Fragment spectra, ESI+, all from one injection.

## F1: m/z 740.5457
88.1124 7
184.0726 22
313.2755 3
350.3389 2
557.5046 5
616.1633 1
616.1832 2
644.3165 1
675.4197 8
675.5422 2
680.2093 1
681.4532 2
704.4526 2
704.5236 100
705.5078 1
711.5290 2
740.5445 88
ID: Neutral losses: 2 H2O to 704.5236. Fragments with one fitting formula: 88.1124 C5H14N+. Candidate ion formulas, none certain: C45H74NO7+ (65% of fragment height); C38H79NO10P+ (68% of fragment height). Elutes at 5.5 min.

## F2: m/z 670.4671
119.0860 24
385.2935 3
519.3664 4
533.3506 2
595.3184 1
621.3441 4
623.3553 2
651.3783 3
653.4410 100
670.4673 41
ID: Likely formula C40H60O7 ([M+NH4]+, ion C40H64NO7+). (p = 0.78). Elutes at 5.4 min.
Ranked candidates for C40H60O7 [M+NH4]+: CCCCCCCCCCCCCCCCCC(=O)OCC(O)C1OC(c2ccc(C)cc2)OC2COC(c3ccc(C)cc3)OC21: 30% | CCCCCCCCCCCCCCCCCC(=O)OCC(O)C1OC(c2ccc(C)c(C)c2)OC2COC(c3ccccc3)OC21 (in silico): 3% | CCCCCCCCCCCCCCCC(=O)OCC(O)C1OC(c2ccc(CC)cc2)OC2COC(c3ccc(CC)cc3)OC21 (in silico): 3% | other: 64%
Peak assignments: 670.4673: C40H64NO7+ precursor | 653.4410: C40H61O7+ loss of NH3 | 519.3664: C31H51O6+ | 119.0860: C9H11+

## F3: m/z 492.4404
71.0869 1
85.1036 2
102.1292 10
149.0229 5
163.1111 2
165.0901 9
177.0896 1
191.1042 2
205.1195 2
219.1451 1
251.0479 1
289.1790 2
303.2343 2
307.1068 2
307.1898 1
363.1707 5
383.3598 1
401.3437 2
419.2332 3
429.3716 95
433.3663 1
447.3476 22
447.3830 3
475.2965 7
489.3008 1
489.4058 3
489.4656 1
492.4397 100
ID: Candidate ion formulas, none certain: C31H58NO3+ (39% of fragment height). If C31H58NO3+: main product ions: 429.3716 C29H49O2+, 165.0901 C10H13O2+. Elutes at 5.5 min.

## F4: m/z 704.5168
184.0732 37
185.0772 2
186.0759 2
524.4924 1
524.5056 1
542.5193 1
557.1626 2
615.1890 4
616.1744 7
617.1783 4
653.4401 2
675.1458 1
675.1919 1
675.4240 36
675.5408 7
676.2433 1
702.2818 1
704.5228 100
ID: Tentatively the lipid PC 30:1 (C38H74NO8P, [M+H]+). Elutes at 5.5 min.

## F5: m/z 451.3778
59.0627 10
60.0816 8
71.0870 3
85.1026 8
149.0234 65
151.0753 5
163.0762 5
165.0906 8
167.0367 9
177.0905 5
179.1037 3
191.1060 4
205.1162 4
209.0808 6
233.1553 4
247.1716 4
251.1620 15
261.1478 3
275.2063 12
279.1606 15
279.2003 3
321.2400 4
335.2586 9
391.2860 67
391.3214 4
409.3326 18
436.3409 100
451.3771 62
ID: Neutral losses: C3H6 to 409.3326. Fragments with one fitting formula: 60.0816 C3H10N+. Elutes at 5.6 min.

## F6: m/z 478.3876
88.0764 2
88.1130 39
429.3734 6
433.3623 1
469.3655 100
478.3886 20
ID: Tentative composition C29H52NO4+. This scan alone may not settle the call. Some main peaks are unassigned, so the spectrum may be mixed. Elutes at 5.5 min.

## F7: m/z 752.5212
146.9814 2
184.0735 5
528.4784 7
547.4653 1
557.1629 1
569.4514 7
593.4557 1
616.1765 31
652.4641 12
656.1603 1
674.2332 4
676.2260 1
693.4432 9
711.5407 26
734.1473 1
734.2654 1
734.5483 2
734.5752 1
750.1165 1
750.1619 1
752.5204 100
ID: Tentative composition C40H76NNaO8P+. Elutes at 5.6 min.

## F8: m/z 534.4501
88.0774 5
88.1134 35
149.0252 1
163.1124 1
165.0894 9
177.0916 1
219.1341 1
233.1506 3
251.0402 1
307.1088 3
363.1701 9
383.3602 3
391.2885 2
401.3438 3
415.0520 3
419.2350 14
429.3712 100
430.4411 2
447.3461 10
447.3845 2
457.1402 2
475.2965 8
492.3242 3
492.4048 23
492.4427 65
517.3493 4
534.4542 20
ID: Tentative composition C33H60NO4+. (p = 0.73). Elutes at 5.5 min.
Ranked candidates for C33H56O4 [M+NH4]+: CCCC(=O)OC1Cc2c(C)c(O)c(C)c(C)c2OC1(C)CCCC(C)CCCC(C)CCCC(C)C: 9% | Cc1c(C)c2c(c(C)c1O)CC(OC(=O)C(C)C)C(C)(CCCC(C)CCCC(C)CCCC(C)C)O2: 4% | other: 87%
Peak assignments: 534.4542: C33H60NO4+ precursor | 492.4427: C31H58NO3+ loss of C2H2O | 492.4048: C30H54NO4+ loss of C3H6 | 447.3461: C28H47O4+ loss of C5H13N | 429.3712: C29H49O2+ | 88.1134: C5H14N+

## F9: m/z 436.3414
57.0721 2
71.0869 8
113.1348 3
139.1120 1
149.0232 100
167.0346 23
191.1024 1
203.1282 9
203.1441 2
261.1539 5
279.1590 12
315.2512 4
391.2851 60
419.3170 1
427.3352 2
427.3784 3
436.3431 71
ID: Likely formula C26H42O4 ([M+NH4]+, ion C26H46NO4+). Class: Benzene and substituted derivatives. This scan alone may not settle the call. (p = 0.88). Elutes at 5.6 min.
Peak assignments: 436.3431: C26H46NO4+ precursor | 391.2851: C24H39O4+ loss of C2H7N | 315.2512: C18H35O4+ | 279.1590: C16H23O4+ | 203.1282: C10H19O4+ | 167.0346: C8H7O4+ | 149.0232: C8H5O3+

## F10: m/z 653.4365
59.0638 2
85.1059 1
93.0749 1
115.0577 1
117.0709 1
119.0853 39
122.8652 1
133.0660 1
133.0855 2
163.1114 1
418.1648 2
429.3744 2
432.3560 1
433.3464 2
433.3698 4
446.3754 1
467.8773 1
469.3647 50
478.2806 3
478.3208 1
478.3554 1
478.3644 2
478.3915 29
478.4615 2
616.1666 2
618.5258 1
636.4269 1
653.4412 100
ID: Tentative composition C40H61O7+. This ion alone may not settle the call. (p = 0.58). Elutes at 5.5 min.
Peak assignments: 653.4412: C40H61O7+ precursor | 469.3647: C31H49O3+ | 433.3698: C28H49O3+ | 433.3464: C31H45O+ | 429.3744: C29H49O2+ | 119.0853: C9H11+

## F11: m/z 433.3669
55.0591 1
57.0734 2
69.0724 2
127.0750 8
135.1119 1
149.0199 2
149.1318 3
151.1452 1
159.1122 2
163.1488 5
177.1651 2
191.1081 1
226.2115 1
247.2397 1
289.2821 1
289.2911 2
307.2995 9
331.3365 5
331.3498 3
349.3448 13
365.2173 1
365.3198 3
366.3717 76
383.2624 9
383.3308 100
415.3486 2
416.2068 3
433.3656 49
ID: Tentative composition C28H49O3+. Class: Steroids and steroid derivatives. (p = 0.61). Elutes at 5.5 min.
Ranked candidates for C28H48O3 [M+H]+: COC(=O)CCC1(C)C(=O)CC(C)C2C1CCC1(C)C(C(C)CCCC(C)C)CCC21: 14% | COC(CCC(C)C1CCC2C3CC4OC45CC(O)CCC5(C)C3CCC12C)C(C)C: 6% | COC12CC(O)CCC1(C)C1CCC3(C)C(C(C)C=CCC(C)C)CCC3C1CC2O: 5% | COC1CCC2(C)C3CCC4(C)C(C(C)CCCC(C)C)CCC4C3CC3OC32C1O: 5% | other: 70%
Peak assignments: 433.3656: C28H49O3+ precursor | 383.3308: C27H43O+ loss of CH6O2 | 349.3448: C24H45O+ loss of C4H4O2 | 331.3365: C24H43+ | 307.2995: C21H39O+ | 163.1488: C12H19+ | 127.0750: C7H11O2+

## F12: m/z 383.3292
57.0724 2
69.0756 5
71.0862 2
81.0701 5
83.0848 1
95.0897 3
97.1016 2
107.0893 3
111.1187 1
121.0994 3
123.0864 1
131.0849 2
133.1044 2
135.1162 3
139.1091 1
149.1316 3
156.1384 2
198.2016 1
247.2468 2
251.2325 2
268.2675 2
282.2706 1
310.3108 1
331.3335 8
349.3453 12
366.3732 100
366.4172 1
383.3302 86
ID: Tentative composition C27H43O+. This spectrum alone may not be enough to confirm it. Some main peaks are unassigned, so the spectrum may be mixed. Elutes at 5.5 min.

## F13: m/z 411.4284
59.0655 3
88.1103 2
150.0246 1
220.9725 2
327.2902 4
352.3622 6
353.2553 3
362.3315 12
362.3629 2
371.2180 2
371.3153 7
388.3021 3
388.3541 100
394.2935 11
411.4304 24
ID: Tentative composition C26H55N2O+. This scan alone may not settle the call. Some main peaks are unassigned, so the spectrum may be mixed. Elutes at 5.5 min.

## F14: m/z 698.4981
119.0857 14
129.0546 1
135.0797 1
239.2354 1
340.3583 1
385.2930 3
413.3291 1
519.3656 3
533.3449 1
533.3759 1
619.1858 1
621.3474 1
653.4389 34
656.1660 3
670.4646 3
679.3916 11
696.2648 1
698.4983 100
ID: Neutral losses: C2H7N to 653.4389. Fragments with one fitting formula: 119.0857 C9H11+. Elutes at 5.4 min.

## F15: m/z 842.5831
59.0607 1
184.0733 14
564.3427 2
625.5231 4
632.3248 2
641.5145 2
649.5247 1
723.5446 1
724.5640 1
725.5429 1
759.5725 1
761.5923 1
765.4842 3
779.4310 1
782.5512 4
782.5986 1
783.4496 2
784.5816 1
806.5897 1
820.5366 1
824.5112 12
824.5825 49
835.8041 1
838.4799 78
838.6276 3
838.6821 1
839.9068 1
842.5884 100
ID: Tentative composition C46H85NO10P+. This scan alone may not settle the call. Elutes at 5.4 min.

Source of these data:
Organism: Mus musculus
Study design: Mouse dams were fed control, Mediterranean or Western high-fat diets, with or without bisphenol A, before and during pregnancy and lactation. Offspring were weaned onto control diet and their plasma was profiled by untargeted LC-MS at 10 months. The study asks whether prenatal diet affects metabolic programming.
Time: 10 months
Treatment: maternal Western diet plus BPA
Material: plasma
Project: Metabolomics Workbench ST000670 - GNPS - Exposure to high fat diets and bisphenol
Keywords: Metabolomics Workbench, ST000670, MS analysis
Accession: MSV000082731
